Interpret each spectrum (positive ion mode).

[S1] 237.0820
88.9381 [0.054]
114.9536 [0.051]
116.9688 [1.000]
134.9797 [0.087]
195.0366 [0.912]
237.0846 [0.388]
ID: Probably not a sample metabolite as such: calcium adduct ion, CaC8H21O3S+. Retention time: 461 s.

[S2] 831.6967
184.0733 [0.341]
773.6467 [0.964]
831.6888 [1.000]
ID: Tentative composition C48H97NO7P+. What was isolated is the M+1 isotope of that ion. Retention time: 460 s.

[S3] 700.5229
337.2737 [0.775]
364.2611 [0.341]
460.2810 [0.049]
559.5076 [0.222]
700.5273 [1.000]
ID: Tentatively the lipid PE O-34:3 (C39H74NO7P, [M+H]+). Retention time: 410 s.
Peak assignments: m/z 700.5273 precursor | m/z 559.5076 C37H67O3+ | m/z 460.2810 C23H43NO6P+ | m/z 337.2737 C21H37O3+

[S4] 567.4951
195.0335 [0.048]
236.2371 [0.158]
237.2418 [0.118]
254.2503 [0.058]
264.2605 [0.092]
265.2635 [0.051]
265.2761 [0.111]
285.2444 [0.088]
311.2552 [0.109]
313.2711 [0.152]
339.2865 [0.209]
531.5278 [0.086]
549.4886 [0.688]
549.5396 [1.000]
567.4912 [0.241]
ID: The ion is C35H67O5+. Retention time: 454 s.

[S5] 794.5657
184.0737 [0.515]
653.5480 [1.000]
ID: Tentative composition C45H81NO8P+. Retention time: 430 s.

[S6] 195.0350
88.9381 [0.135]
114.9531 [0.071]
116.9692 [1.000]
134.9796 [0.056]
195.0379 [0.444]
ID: Likely inorganic or metal-containing ion. Retention time: 443 s.

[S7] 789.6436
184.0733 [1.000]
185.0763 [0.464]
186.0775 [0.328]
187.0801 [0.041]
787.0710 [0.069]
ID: Tentative composition C44H90N2O7P+. A better scan would help confirm this. Retention time: 421 s.
Peak assignments: m/z 184.0733 C5H15NO4P+

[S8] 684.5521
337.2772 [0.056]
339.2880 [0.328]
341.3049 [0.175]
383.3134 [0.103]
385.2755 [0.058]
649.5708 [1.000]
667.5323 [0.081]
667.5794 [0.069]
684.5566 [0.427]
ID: The ion is C43H74NO5+. A better scan would help confirm this. Retention time: 459 s.

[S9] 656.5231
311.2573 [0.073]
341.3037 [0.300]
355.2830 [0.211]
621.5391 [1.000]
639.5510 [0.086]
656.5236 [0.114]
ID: Tentative composition C41H70NO5+. Some main peaks are unassigned, so the spectrum may be mixed. Retention time: 424 s.

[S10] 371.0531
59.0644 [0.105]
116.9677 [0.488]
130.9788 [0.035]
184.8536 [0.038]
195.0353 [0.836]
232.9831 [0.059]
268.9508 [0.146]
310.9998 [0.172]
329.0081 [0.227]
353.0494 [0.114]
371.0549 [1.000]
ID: Likely metal adduct ion. Retention time: 458 s.

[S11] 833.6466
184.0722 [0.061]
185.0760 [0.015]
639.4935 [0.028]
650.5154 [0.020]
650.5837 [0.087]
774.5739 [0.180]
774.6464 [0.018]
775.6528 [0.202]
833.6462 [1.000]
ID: The ion is C47H91N2NaO6P+. Class: Sphingolipids. Retention time: 457 s.
Peak assignments: m/z 833.6462 precursor | m/z 774.6464 C46H90NNaO4P+ | m/z 774.5739 C44H82NNaO6P+

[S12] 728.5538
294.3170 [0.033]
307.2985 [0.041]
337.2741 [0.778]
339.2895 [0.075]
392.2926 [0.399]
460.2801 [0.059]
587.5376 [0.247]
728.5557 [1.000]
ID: Tentatively the lipid PE O-36:3 (C41H78NO7P, [M+H]+). Retention time: 446 s.
Peak assignments: m/z 728.5557 precursor | m/z 587.5376 C39H71O3+ | m/z 460.2801 C23H43NO6P+ | m/z 339.2895 C21H39O3+ | m/z 337.2741 C21H37O3+ | m/z 307.2985 C21H39O+ | m/z 294.3170 C20H40N+

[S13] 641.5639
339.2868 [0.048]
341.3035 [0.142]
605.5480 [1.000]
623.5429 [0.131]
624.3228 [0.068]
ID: Tentative composition C39H77O6+. Retention time: 425 s.
Peak assignments: m/z 605.5480 C39H73O4+ | m/z 341.3035 C21H41O3+ | m/z 339.2868 C21H39O3+

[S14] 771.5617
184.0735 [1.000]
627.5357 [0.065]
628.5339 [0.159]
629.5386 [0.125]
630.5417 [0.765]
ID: Tentative composition C42H80N2O8P+. A better scan would help confirm this. Retention time: 426 s.
Peak assignments: m/z 184.0735 C5H15NO4P+

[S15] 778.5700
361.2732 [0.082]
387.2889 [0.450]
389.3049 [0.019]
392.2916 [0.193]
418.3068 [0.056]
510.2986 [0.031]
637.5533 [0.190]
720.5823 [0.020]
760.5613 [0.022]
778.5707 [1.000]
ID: Tentatively the lipid PE O-40:6 (C45H80NO7P, [M+H]+). Retention time: 447 s.
Peak assignments: m/z 778.5707 precursor | m/z 760.5613 C45H79NO6P+ | m/z 510.2986 C27H45NO6P+ | m/z 418.3068 C22H45NO4P+ | m/z 389.3049 C25H41O3+ | m/z 387.2889 C25H39O3+ | m/z 361.2732 C23H37O3+

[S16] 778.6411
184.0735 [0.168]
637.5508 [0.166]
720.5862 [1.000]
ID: Tentatively the lipid SM 37:1;O3 (C42H85N2O7P, [M+NH4]+). A better scan would help confirm this. Retention time: 429 s.
Peak assignments: m/z 720.5862 C40H83NO7P+ | m/z 637.5508 C36H78O6P+ | m/z 184.0735 C5H15NO4P+

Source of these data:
Source: Homo sapiens
Sample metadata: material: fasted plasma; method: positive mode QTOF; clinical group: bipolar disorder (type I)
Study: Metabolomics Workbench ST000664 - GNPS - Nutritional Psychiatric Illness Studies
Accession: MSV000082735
